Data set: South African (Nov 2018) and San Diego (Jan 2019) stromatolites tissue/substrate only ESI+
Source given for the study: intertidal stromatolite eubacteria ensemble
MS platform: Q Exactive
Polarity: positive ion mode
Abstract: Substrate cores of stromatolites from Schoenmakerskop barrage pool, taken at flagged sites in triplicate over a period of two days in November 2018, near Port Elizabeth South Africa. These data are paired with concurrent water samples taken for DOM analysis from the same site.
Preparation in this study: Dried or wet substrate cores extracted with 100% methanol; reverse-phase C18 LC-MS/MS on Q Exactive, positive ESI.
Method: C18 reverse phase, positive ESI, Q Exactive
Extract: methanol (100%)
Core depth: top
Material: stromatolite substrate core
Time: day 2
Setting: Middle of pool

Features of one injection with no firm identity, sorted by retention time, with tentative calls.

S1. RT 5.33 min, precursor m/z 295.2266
BIG PEAKS, over 20% at m/z 79.054 [C6H7+]	81.034 [C5H5O+]	81.070 [C6H9+]	90.977	93.070 [C7H9+]	95.049 [C6H7O+]	105.070 [C8H9+]	107.086 [C8H11+]	151.112 [C10H15O+]	161.133 [C12H17+]	277.216 [C18H29O2+].
MID-SIZE PEAKS, 5 to 20% at m/z 83.086 [C6H11+]	91.054 [C7H7+]	95.086 [C7H11+]	109.101 [C8H13+]	119.085 [C9H11+]	121.101 [C9H13+]	125.096 [C8H13O+]	133.101 [C10H13+]	135.117 [C10H15+]	147.117 [C11H15+]	149.132 [C11H17+]	158.964	165.128 [C11H17O+]	171.117	231.211 [C17H27+]	241.195 [C18H25+]	259.206 [C18H27O+].
Annotation: C18H31O3+; most likely C18H30O3 as [M+H]+. No structure assigned.

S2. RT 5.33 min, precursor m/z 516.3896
BIG PEAKS, over 20% at m/z 118.086 [C5H12NO2+]	252.144 [C10H22NO6+]	498.379 [C28H52NO6+]	516.389 [C28H54NO7+ precursor].
MID-SIZE PEAKS, 5 to 20% at m/z 100.076 [C5H10NO+]	454.389 [C27H52NO4+].
SMALL PEAKS, up to 5% at m/z 81.070	83.086	84.081	89.023	95.086	97.101	103.063	109.101	121.101	135.117	160.097	172.134	216.123 [C10H18NO4+]	436.379 [C27H50NO3+].
Annotation: [M+H]+ of C28H53NO7; a weak lead is LDGCC 18:1, CCCCCCCCC=CCCCCCCCC(=O)OCC(O)COC(OCC[N+](C)(C)C)C(=O)[O-] or something close to it.
Ranked candidates for C28H53NO7 [M+H]+: LDGCC 18:1, CCCCCCCCC=CCCCCCCCC(=O)OCC(O)COC(OCC[N+](C)(C)C)C(=O)[O-], p=28% | none of these, p=72%

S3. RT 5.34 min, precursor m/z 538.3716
BIG PEAKS, over 20% at m/z 140.068 [C5H11NNaO2+]	417.298 [C24H42NaO4+]	538.371 [C28H53NNaO7+ precursor].
MID-SIZE PEAKS, 5 to 20% at m/z 435.308 [C24H44NaO5+]	451.303 [C24H44NaO6+].
SMALL PEAKS, up to 5% at m/z 421.292.
Annotation: Ion formula probably C28H53NNaO7+. This scan alone may not settle the call.

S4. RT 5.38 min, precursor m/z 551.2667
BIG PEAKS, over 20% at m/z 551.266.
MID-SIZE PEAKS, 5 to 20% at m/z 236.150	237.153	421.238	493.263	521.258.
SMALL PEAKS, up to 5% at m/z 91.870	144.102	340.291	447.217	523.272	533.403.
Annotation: Neutral losses: CO to 523.272. Fragments with one fitting formula: 144.102 C7H14NO2+.

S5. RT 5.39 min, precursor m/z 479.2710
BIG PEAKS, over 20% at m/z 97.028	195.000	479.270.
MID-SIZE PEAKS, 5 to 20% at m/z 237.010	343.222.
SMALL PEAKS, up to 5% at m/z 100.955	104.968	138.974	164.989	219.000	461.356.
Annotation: Ranked ion formulas (unconfirmed): C20H39N4O9+ 0.21. Fragments with one fitting formula: 97.028 C5H5O2+.

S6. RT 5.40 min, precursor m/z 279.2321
BIG PEAKS, over 20% at m/z 81.070 [C6H9+]	95.086 [C7H11+]	99.081 [C6H11O+]	147.117 [C11H15+]	149.023	261.222 [C18H29O+]	279.232 [C18H31O2+ precursor].
MID-SIZE PEAKS, 5 to 20% at m/z 79.054 [C6H7+]	80.948	83.086 [C6H11+]	91.054 [C7H7+]	93.070 [C7H9+]	97.065 [C6H9O+]	97.101 [C7H13+]	105.070 [C8H9+]	107.085 [C8H11+]	109.101 [C8H13+]	119.085 [C9H11+]	121.101 [C9H13+]	123.117 [C9H15+]	131.086 [C10H11+]	135.117 [C10H15+]	137.133 [C10H17+]	145.101 [C11H13+]	149.133 [C11H17+]	163.148 [C12H19+]	165.128 [C11H17O+]	243.211 [C18H27+].
Annotation: Ion formula C18H31O2+; adduct and structure open.

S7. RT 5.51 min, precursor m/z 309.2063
BIG PEAKS, over 20% at m/z 137.060 [C8H9O2+]	277.180 [C17H25O3+].
MID-SIZE PEAKS, 5 to 20% at m/z 81.070 [C6H9+]	111.044 [C6H7O2+]	135.117 [C10H15+]	161.096 [C11H13O+]	203.179 [C15H23+]	231.174 [C16H23O+]	249.185 [C16H25O2+]	295.189 [C17H27O4+].
SMALL PEAKS, up to 5% at m/z 95.086 [C7H11+]	107.086	109.065	109.101	121.101 [C9H13+]	123.117	125.060 [C7H9O2+]	147.117 [C11H15+]	149.096	161.134	163.112	165.091	175.112 [C12H15O+]	179.107	205.196	213.163	221.190	241.159.
Annotation: C18H29O4+; most likely C18H28O4 as [M+H]+. No structure assigned.

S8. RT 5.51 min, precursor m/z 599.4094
BIG PEAKS, over 20% at m/z 109.101 [C8H13+]	119.086 [C9H11+]	121.101 [C9H13+]	147.081 [C10H11O+]	157.101 [C12H13+]	165.091 [C10H13O2+]	221.154 [C14H21O2+]	233.154 [C15H21O2+]	599.411 [C40H55O4+ precursor].
MID-SIZE PEAKS, 5 to 20% at m/z 81.070 [C6H9+]	93.070 [C7H9+]	105.070 [C8H9+]	107.085 [C8H11+]	131.086 [C10H11+]	133.101 [C10H13+]	145.101 [C11H13+]	159.117 [C12H15+]	167.107 [C10H15O2+]	169.101 [C13H13+]	171.117 [C13H15+]	173.096 [C12H13O+]	183.117 [C14H15+]	185.132 [C14H17+]	197.132 [C15H17+]	203.144 [C14H19O+]	209.132 [C16H17+]	247.170 [C16H23O2+]	287.201 [C19H27O2+].
Annotation: Ion formula probably C40H55O4+.

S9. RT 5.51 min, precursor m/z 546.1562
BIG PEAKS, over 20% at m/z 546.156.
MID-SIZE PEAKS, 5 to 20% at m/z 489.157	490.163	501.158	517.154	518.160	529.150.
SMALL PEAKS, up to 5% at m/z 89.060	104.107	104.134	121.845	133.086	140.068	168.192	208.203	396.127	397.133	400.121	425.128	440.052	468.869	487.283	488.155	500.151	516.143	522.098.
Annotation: Neutral losses: CO to 518.160, CH2O2 to 500.151. Fragments with one fitting formula: 133.086 C6H13O3+, 104.107 C5H14NO+, 89.060 C4H9O2+.

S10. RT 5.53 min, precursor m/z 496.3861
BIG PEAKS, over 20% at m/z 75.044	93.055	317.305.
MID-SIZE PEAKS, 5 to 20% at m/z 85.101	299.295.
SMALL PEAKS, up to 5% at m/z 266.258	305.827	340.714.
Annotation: Fragments with one fitting formula: 93.055 C3H9O3+, 85.101 C6H13+, 75.044 C3H7O2+.

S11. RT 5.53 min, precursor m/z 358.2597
BIG PEAKS, over 20% at m/z 137.060 [C8H9O2+]	277.180 [C17H25O3+].
MID-SIZE PEAKS, 5 to 20% at m/z 111.044 [C6H7O2+]	203.179	231.175 [C16H23O+]	249.185 [C16H25O2+]	295.191 [C17H27O4+]	309.206 [C18H29O4+].
SMALL PEAKS, up to 5% at m/z 75.928	135.117	147.117 [C11H15+]	149.096	157.101	161.096	163.112	175.112	186.064.
Annotation: [M+NH4]+ of C19H32O5; a weak lead is COC(=O)CCCCCCCCCCC1(OC)OC(=O)C(C)=C1C or something close to it.
Ranked candidates for C19H32O5 [M+NH4]+: COC(=O)CCCCCCCCCCC1(OC)OC(=O)C(C)=C1C, p=36% | COC1(OC)CC(=O)C(CCCCCCCCCCO)=C(C)C1=O, p=4% | none of these, p=60%

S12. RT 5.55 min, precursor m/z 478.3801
BIG PEAKS, over 20% at m/z 75.044	81.070 [C6H9+]	83.086 [C6H11+]	85.029	91.039	95.086 [C7H11+]	97.029	97.101 [C7H13+]	109.101 [C8H13+]	111.117 [C8H15+]	123.117 [C9H15+].
MID-SIZE PEAKS, 5 to 20% at m/z 85.101 [C6H13+]	87.044	98.032	115.039	125.133 [C9H17+]	137.132 [C10H17+]	139.875	145.050	153.055	154.058	191.091	263.275	281.285 [C19H37O+]	299.295	461.300.
SMALL PEAKS, up to 5% at m/z 103.039	165.163 [C12H21+].
Annotation: Ion formula probably C31H48N3O+.

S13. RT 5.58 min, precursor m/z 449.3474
BIG PEAKS, over 20% at m/z 75.044 [C3H7O2+]	85.101 [C6H13+]	97.029 [C5H5O2+]	115.039 [C5H7O3+]	153.055 [C8H9O3+].
MID-SIZE PEAKS, 5 to 20% at m/z 87.044 [C4H7O2+]	89.023 [C3H5O3+]	93.055 [C3H9O3+]	101.060 [C5H9O2+]	103.039 [C4H7O3+]	129.055 [C6H9O3+]	133.050 [C5H9O4+]	145.050 [C6H9O4+]	171.065 [C8H11O4+]	191.091 [C8H15O5+].
SMALL PEAKS, up to 5% at m/z 293.849	366.692	398.121.
Annotation: [M+H]+ of C24H48O7; a weak lead is CCCCCCCCCCCCCCCCOCC(O)COC1C(O)C(O)C(O)C1O or something close to it.
Ranked candidates for C24H48O7 [M+H]+: CCCCCCCCCCCCCCCCOCC(O)COC1C(O)C(O)C(O)C1O, p=21% | CCCCCC(C)CCCCCCCCCOCC(O)COC1C(O)C(O)C(O)C1O, p=5% | none of these, p=74%

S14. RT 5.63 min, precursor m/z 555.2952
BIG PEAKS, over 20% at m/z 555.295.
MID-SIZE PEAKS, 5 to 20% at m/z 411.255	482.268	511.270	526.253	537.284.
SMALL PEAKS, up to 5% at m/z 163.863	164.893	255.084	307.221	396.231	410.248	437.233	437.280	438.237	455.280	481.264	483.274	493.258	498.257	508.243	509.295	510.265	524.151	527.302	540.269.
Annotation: Ranked ion formulas (unconfirmed): C31H38F3N4O2+ 0.10. Neutral losses: H2O to 537.284.

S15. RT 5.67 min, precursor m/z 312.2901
BIG PEAKS, over 20% at m/z 76.076 [C3H10NO+]	294.280 [C19H36NO+]	312.290 [C19H38NO2+ precursor].
MID-SIZE PEAKS, 5 to 20% at m/z 81.070 [C6H9+]	83.086 [C6H11+]	252.270.
SMALL PEAKS, up to 5% at m/z 132.150.
Annotation: Tentatively the lipid FA 16:1 amide of isopropanolamine (C19H37NO2, [M+H]+).

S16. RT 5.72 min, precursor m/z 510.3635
BIG PEAKS, over 20% at m/z 75.044 [C3H7O2+]	93.055 [C3H9O3+]	104.107	317.305 [C19H41O3+].
MID-SIZE PEAKS, 5 to 20% at m/z 85.101 [C6H13+].
SMALL PEAKS, up to 5% at m/z 83.086	85.029 [C4H5O2+]	86.097	97.102	101.023	101.952	103.039	113.023	184.074	213.950	225.258	299.295	385.063.
Annotation: Ion formula probably C25H52NO9+.

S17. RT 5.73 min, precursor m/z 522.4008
BIG PEAKS, over 20% at m/z 75.044 [C3H7O2+]	83.086 [C6H11+]	93.055 [C3H9O3+]	97.101 [C7H13+]	111.117 [C8H15+]	125.133 [C9H17+].
MID-SIZE PEAKS, 5 to 20% at m/z 81.070 [C6H9+]	85.101 [C6H13+]	91.039 [C3H7O3+]	139.148 [C10H19+]	343.322 [C21H43O3+]	435.309.
SMALL PEAKS, up to 5% at m/z 85.028	95.086	117.087	181.857	200.235	215.238	265.177.
Annotation: Tentatively the lipid MGMG O-18:1 (C27H52O8, [M+NH4]+).

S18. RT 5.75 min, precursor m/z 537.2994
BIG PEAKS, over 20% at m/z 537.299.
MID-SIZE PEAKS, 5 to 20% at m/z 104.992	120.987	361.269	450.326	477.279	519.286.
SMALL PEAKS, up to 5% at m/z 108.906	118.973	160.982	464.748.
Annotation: Neutral losses: C2H4O2 to 477.279, C6H8O6 to 361.269.

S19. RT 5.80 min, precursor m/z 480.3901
BIG PEAKS, over 20% at m/z 75.044 [C3H7O2+]	85.101 [C6H13+]	97.028 [C5H5O2+]	115.039 [C5H7O3+]	153.055 [C8H9O3+].
MID-SIZE PEAKS, 5 to 20% at m/z 83.086 [C6H11+]	87.044 [C4H7O2+]	89.023 [C3H5O3+]	93.055 [C3H9O3+]	97.101 [C7H13+]	99.044 [C5H7O2+]	101.060 [C5H9O2+]	103.039 [C4H7O3+]	129.054 [C6H9O3+]	133.049 [C5H9O4+]	145.050 [C6H9O4+]	155.071 [C8H11O3+]	171.065 [C8H11O4+]	189.076 [C8H13O5+]	191.091 [C8H15O5+]	207.087 [C8H15O6+]	225.097 [C8H17O7+]	313.310 [C20H41O2+]	409.331 [C25H45O4+]	463.363 [C25H51O7+].
SMALL PEAKS, up to 5% at m/z 99.117 [C7H15+]	111.117 [C8H15+]	159.065.
Annotation: [M+NH4]+ of C25H50O7; a weak lead is sacrotride A, CCCCCCC(C)CCCCCCCCCOCC(O)COC1C(O)C(O)C(O)C1O or something close to it.
Ranked candidates for C25H50O7 [M+NH4]+: sacrotride A, CCCCCCC(C)CCCCCCCCCOCC(O)COC1C(O)C(O)C(O)C1O, p=39% | CC(C)CCCCCCCCCCCCCCOCC(O)COC1C(O)C(O)C(O)C1O, p=9% | none of these, p=52%
